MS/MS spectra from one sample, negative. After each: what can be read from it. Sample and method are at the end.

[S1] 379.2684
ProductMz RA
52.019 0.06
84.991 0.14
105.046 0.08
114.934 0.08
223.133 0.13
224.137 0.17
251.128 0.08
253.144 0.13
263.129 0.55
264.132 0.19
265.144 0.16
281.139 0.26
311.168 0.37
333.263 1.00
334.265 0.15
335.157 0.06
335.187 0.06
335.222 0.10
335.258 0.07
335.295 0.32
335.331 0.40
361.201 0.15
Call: Precursor loses CH2O2 to 333.263. Small ions: 105.046 C6H5N2-, 52.019 C3H2N-. Collision energy 20.

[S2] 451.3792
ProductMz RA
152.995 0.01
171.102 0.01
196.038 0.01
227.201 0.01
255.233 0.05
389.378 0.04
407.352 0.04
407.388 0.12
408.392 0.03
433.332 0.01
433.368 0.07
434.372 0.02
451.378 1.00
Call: Tentatively the lipid FA 28:2;O2 (C28H52O4, [M-H]-). (p = 0.57). Collision energy 25.
Peak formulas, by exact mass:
  171.102 C9H15O3-
  227.201 C14H27O2-
  255.233 C16H31O2-
  389.378 C27H49O- (loss of CH2O3)
  407.352 C26H47O3- (loss of C2H4O)
  407.388 C27H51O2- (loss of CO2)
  433.368 C28H49O3- (loss of H2O)
  451.378 C28H51O4- (precursor)

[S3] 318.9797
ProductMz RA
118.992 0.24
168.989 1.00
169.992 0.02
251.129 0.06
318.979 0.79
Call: Ranked ion formulas (unconfirmed): C10H8ClN2O6S- 0.09. Collision energy 20.

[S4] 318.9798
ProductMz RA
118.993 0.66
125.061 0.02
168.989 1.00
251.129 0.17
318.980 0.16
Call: Ranked ion formulas (unconfirmed): C10H8ClN2O6S- 0.15. Collision energy 30.

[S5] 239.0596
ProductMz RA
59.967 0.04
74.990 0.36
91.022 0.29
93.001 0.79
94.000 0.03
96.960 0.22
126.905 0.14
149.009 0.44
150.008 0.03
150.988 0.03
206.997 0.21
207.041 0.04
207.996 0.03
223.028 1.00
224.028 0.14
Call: Ranked ion formulas (unconfirmed): C8H15O6S- 0.84. Top candidate: [M-H]- of C8H16O6S. If C8H15O6S-: fragments: 223.028 C7H11O6S-, 149.009 C4H5O6-, 96.960 HO4S-, 93.001 C2H5O2S-, 91.022 C3H7OS-, 74.990 C2H3OS-. Precursor loses C6H10O4 to 93.001. Collision energy 50.

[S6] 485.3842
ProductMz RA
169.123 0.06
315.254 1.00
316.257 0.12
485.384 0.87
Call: Ion formula probably C28H53O6-. (p = 0.80). Collision energy 20.
Peak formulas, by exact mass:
  169.123 C10H17O2-
  315.254 C18H35O4-
  485.384 C28H53O6- (precursor)

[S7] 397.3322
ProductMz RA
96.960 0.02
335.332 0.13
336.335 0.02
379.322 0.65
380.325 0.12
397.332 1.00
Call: Ion C24H45O4-, likely [M-H]- of C24H46O4; structure open. Likely class: Fatty Acyls. (p = 0.98). Collision energy 30.
Possible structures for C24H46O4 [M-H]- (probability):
  Tetracosanedioic acid, O=C(O)CCCCCCCCCCCCCCCCCCCCCCC(=O)O (0.16)
  10,13-dimethyldocosanedioic acid, CC(CCCCCCCCC(=O)O)CCC(C)CCCCCCCCC(=O)O (0.05)
  other (0.79)
Peak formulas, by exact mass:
  335.332 C23H43O- (loss of CH2O3)
  379.322 C24H43O3- (loss of H2O)
  397.332 C24H45O4- (precursor)

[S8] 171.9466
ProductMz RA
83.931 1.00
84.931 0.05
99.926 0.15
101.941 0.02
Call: Likely inorganic or metal-containing ion. (p = 0.80). Collision energy 50.

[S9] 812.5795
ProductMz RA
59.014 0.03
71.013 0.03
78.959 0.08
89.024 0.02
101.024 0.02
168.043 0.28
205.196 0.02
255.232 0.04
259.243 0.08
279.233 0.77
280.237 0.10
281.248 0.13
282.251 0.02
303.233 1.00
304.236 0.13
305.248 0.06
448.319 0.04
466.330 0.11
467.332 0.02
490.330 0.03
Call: Tentatively the lipid PC O-36:4 (C44H82NO7P, [M+HCOO]-). (p = 0.58). Collision energy 30.
Peak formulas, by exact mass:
  78.959 O3P-
  168.043 C4H11NO4P-
  255.232 C16H31O2-
  259.243 C19H31-
  279.233 C18H31O2-
  281.248 C18H33O2-
  303.233 C20H31O2-
  305.248 C20H33O2-
  448.319 C23H47NO5P-
  466.330 C23H49NO6P-

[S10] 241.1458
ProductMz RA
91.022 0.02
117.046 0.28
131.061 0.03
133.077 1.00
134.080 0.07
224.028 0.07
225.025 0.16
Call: Ion formula probably C14H17N4-. (p = 0.75). Collision energy 30.
Peak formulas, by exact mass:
  117.046 C7H5N2-
  133.077 C8H9N2-

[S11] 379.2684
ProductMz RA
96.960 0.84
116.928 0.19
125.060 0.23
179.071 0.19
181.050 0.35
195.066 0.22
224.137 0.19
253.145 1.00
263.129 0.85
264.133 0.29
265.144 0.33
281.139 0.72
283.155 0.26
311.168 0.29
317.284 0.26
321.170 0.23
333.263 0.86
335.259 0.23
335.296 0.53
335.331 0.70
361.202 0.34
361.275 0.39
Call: Precursor loses CH2O2 to 333.263. Small ions: 125.060 C7H9O2-. Collision energy 30.

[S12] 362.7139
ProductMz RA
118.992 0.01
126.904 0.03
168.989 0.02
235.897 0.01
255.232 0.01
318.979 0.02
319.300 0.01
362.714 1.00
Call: Likely inorganic or metal-containing ion. A better scan would help confirm this. (p = 0.78). Collision energy 20.

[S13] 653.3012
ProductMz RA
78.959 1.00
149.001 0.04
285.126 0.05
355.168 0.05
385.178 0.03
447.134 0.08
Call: Ion formula probably C33H51O9P2-. (p = 0.64). Collision energy 50.
Peak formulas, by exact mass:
  78.959 O3P-
  285.126 C14H22O4P-
  355.168 C18H28O5P-
  447.134 C19H29O8P2-

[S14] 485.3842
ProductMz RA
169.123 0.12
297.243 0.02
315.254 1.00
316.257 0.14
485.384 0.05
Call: Ion formula probably C28H53O6-. (p = 0.80). Collision energy 30.
Peak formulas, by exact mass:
  169.123 C10H17O2-
  315.254 C18H35O4-
  485.384 C28H53O6- (precursor)

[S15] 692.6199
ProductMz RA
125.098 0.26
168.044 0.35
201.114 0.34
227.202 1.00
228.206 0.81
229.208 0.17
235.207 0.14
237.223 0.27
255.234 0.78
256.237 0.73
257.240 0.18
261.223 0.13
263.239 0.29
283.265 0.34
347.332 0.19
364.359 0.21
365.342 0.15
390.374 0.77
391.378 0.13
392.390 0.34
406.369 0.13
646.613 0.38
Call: Ion formula C43H82NO5-; adduct and structure open. Collision energy 30.

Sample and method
Species named by the depositors: Homo sapiens
Project: Recurrent unidentified spectra of human plasma (consensus spectra)
